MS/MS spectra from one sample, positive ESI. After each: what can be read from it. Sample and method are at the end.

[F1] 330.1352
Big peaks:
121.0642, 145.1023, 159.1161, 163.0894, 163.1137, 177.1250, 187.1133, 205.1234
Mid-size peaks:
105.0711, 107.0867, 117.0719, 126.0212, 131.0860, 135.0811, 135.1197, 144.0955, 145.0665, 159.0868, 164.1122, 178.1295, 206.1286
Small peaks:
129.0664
Fragments with one fitting formula: 159.1161 C12H15+, 135.0811 C9H11O+, 131.0860 C10H11+. Retention time: 2.6 min.

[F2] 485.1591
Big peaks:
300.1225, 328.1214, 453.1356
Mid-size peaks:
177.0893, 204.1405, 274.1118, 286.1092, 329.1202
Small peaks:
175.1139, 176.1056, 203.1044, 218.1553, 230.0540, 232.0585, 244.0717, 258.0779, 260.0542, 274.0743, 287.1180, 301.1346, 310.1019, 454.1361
Formula candidates: C22H30KN4O4S+ (score 0.56, explains 97%); C25H24F3N4OS+ (score 0.17, explains 97%). If right, neutral C22H30N4O4S, [M+K]+. If C22H30KN4O4S+: main product ions: 453.1356 C21H26KN4O3S+, 328.1214 C19H19KN3+, 300.1225 C17H18NO4+, 286.1092 C13H20NO4S+, 274.0743 C15H13KN3+, 230.0540 C6H13KN3O4+, 204.1405 C10H22NOS+, 175.1139 C9H19OS+. Retention time: 2.7 min.

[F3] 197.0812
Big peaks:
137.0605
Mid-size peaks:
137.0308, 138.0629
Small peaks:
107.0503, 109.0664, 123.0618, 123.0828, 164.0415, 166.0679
Best ion formula, uncertain: C10H13O4+. This spectrum alone may not be enough to confirm it. (p = 0.78). Retention time: 2.8 min.
Peaks: m/z 137.0605 C8H9O2+ (loss of C2H4O2)

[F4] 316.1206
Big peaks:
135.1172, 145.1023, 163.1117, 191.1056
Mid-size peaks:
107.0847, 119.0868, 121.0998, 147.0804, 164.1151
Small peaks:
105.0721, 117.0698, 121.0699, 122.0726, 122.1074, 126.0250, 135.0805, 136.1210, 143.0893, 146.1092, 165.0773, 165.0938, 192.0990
Best ion formula, uncertain: C14H22NO5S+. (p = 0.67). Retention time: 2.8 min.
Peaks: m/z 105.0721 C5H13S+; m/z 107.0847 C8H11+; m/z 135.0805 C9H11O+; m/z 135.1172 C10H15+; m/z 147.0804 C10H11O+; m/z 163.1117 C11H15O+; m/z 191.1056 C12H15O2+

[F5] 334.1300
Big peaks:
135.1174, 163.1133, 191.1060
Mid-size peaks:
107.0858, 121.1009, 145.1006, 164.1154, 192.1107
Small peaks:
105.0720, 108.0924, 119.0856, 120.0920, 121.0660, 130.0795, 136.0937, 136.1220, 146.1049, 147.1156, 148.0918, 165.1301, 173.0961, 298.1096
Best ion formula, uncertain: C14H24NO6S+. (p = 0.74). Retention time: 2.8 min.
Peaks: m/z 107.0858 C8H11+; m/z 119.0856 C9H11+; m/z 121.1009 C9H13+; m/z 135.1174 C10H15+; m/z 145.1006 C11H13+; m/z 191.1060 C12H15O2+

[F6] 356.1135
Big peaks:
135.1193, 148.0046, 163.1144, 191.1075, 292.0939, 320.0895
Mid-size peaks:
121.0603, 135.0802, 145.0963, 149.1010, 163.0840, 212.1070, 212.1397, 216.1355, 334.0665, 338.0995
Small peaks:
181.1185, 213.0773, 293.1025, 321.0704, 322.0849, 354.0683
Best ion formula, uncertain: C14H23NNaO6S+. Another ion of the same compound would help confirm this. (p = 0.73). Retention time: 2.8 min.
Peaks: m/z 135.0802 C9H11O+; m/z 148.0046 C2H7NNaO3S+; m/z 163.1144 C8H19OS+; m/z 181.1185 C9H18NaO2+; m/z 191.1075 C12H15O2+; m/z 212.1070 C9H19NNaOS+; m/z 212.1397 C13H19NNa+; m/z 216.1355 C12H19NNaO+

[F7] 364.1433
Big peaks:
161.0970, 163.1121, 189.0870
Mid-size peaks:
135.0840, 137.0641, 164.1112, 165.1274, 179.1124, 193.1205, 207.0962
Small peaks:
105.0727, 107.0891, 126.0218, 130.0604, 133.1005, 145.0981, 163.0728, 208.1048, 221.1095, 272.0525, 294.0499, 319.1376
Fragments with one fitting formula: 163.1121 C11H15O+, 133.1005 C10H13+. Retention time: 2.9 min.

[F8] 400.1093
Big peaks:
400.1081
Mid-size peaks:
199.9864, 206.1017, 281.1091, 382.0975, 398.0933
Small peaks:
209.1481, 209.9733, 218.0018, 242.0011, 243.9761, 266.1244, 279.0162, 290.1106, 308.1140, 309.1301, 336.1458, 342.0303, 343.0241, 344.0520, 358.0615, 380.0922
Losses from the precursor: H2O to 382.0975, C3H6 to 358.0615. Retention time: 3.0 min.

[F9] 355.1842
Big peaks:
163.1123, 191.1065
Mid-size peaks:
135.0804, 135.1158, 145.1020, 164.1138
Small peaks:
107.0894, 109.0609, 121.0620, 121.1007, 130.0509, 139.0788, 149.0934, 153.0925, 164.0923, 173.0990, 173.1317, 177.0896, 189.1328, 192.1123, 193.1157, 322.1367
Fragments with one fitting formula: 163.1123 C11H15O+, 145.1020 C11H13+, 121.1007 C9H13+. Retention time: 3.1 min.

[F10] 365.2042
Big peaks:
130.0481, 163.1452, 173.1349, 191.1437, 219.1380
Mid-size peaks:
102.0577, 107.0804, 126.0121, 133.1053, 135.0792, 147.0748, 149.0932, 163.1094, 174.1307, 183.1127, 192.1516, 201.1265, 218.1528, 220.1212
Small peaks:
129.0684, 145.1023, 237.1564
Fragments with one fitting formula: 107.0804 C3H11N2O2+. Retention time: 3.1 min.

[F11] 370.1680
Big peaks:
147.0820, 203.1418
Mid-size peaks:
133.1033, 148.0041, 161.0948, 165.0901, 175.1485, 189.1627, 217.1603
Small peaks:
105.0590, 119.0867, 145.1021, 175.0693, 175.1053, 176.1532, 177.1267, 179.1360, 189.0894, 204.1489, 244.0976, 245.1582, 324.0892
Best ion formula, uncertain: C18H28NO5S+. (p = 0.75). Retention time: 3.2 min.
Peaks: m/z 133.1033 C7H17S+; m/z 161.0948 C11H13O+; m/z 165.0901 C10H13O2+; m/z 175.1485 C13H19+; m/z 177.1267 C12H17O+; m/z 189.1627 C14H21+; m/z 203.1418 C14H19O+; m/z 217.1603 C12H25OS+; m/z 245.1582 C13H25O2S+

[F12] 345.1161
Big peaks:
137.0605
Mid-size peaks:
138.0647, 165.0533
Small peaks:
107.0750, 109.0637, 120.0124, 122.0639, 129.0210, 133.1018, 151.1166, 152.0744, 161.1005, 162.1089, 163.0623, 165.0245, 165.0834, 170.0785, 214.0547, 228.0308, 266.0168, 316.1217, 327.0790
Losses from the precursor: C6H12O6 to 165.0533. Fragments with one fitting formula: 137.0605 C8H9O2+. Retention time: 3.4 min.

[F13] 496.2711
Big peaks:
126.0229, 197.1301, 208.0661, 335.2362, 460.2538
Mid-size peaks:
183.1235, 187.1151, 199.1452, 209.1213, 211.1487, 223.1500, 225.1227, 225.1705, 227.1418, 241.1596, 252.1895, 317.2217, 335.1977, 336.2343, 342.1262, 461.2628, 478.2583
The ion is C26H42NO6S+. Retention time: 3.4 min.

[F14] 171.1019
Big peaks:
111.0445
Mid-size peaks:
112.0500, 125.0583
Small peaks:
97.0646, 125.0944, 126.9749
Formula candidates: C9H15O3+ (score 0.63, explains 50%). If C9H15O3+: assigned ions: 111.0445 C6H7O2+, 97.0646 C6H9O+. Retention time: 3.5 min.

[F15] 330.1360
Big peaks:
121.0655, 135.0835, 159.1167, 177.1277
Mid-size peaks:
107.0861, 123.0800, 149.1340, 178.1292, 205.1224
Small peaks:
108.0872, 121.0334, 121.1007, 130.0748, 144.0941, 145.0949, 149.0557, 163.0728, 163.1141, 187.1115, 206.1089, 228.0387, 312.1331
Best ion formula, uncertain: C15H24NO5S+. (p = 0.80). Retention time: 3.5 min.
Peaks: m/z 107.0861 C8H11+; m/z 121.0655 C8H9O+; m/z 121.1007 C9H13+; m/z 123.0800 C8H11O+; m/z 135.0835 C6H15OS+; m/z 159.1167 C12H15+; m/z 163.1141 C8H19OS+; m/z 177.1277 C12H17O+; m/z 187.1115 C13H15O+; m/z 205.1224 C13H17O2+

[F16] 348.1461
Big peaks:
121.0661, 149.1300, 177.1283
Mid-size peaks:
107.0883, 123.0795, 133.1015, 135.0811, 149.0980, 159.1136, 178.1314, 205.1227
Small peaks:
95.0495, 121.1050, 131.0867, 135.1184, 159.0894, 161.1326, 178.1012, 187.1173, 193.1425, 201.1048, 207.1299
Best ion formula, uncertain: C15H26NO6S+. (p = 0.52). Retention time: 3.6 min.
Peaks: m/z 95.0495 C6H7O+; m/z 123.0795 C8H11O+; m/z 133.1015 C10H13+; m/z 135.0811 C9H11O+; m/z 161.1326 C12H17+; m/z 177.1283 C12H17O+; m/z 193.1425 C9H21O4+; m/z 205.1227 C13H17O2+

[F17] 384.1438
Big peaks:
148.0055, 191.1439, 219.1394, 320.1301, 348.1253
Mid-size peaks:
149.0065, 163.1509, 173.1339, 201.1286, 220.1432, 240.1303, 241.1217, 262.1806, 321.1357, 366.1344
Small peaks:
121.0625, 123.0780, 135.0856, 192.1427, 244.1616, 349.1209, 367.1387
Best ion formula, uncertain: C16H27NNaO6S+. Another ion of the same compound would help confirm this. (p = 0.67). Retention time: 3.7 min.
Peaks: m/z 121.0625 C6H10NaO+; m/z 123.0780 C6H12NaO+; m/z 148.0055 C4H6NO3S+; m/z 191.1439 C13H19O+; m/z 241.1217 C11H22NaO2S+; m/z 320.1301 C15H23NNaO3S+ (loss of CH2O2 + H2O); m/z 366.1344 C16H25NNaO5S+ (loss of H2O)

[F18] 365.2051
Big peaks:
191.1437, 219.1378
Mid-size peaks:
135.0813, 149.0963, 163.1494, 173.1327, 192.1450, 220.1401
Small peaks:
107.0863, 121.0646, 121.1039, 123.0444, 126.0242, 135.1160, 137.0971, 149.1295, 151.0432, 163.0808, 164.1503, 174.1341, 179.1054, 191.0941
Fragments with one fitting formula: 173.1327 C13H17+, 149.0963 C10H13O+, 135.0813 C9H11O+, 123.0444 C7H7O2+, 107.0863 C8H11+. Retention time: 3.8 min.

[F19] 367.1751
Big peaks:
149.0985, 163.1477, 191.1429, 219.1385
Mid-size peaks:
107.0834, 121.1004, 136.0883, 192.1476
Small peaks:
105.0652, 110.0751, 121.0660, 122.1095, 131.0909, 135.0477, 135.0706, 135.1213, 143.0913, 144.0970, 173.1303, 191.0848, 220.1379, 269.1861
C19H27O7+; most likely C19H26O7 as [M+H]+. No structure assigned. (p = 0.76). Retention time: 4.3 min.
Peaks: m/z 121.1004 C9H13+; m/z 136.0883 C9H12O+•; m/z 163.1477 C12H19+; m/z 191.1429 C13H19O+; m/z 219.1385 C14H19O2+

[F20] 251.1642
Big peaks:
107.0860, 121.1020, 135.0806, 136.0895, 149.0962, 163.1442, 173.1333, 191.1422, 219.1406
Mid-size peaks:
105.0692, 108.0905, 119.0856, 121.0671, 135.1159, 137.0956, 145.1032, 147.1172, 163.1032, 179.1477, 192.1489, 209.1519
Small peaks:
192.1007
C15H23O3+; most likely C15H22O3 as [M+H]+. No structure assigned. (p = 0.82). Retention time: 4.8 min.
Peaks: m/z 105.0692 C8H9+; m/z 107.0860 C8H11+; m/z 119.0856 C9H11+; m/z 121.1020 C9H13+; m/z 135.0806 C9H11O+; m/z 135.1159 C10H15+; m/z 137.0956 C9H13O+; m/z 147.1172 C11H15+; m/z 149.0962 C10H13O+; m/z 173.1333 C13H17+ (loss of C2H6O3); m/z 191.1422 C13H19O+ (loss of C2H4O2); m/z 209.1519 C13H21O2+ (loss of C2H2O)

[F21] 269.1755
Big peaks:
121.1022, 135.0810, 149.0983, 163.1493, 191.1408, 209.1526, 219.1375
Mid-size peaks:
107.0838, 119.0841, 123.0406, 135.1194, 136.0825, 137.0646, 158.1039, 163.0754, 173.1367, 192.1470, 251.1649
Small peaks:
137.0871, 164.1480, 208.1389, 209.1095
Losses from the precursor: H2O to 251.1649. Fragments with one fitting formula: 135.0810 C9H11O+. Retention time: 4.8 min.

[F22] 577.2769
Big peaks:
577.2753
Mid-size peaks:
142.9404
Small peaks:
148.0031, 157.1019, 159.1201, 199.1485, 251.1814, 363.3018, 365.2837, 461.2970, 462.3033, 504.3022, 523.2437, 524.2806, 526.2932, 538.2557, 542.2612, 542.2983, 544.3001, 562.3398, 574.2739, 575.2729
Losses from the precursor: 3 H2O to 523.2437. Fragments with one fitting formula: 157.1019 C12H13+. Retention time: 4.8 min.

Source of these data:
Source given for the study: animalia
Mass spectrometer: maXis
Preparation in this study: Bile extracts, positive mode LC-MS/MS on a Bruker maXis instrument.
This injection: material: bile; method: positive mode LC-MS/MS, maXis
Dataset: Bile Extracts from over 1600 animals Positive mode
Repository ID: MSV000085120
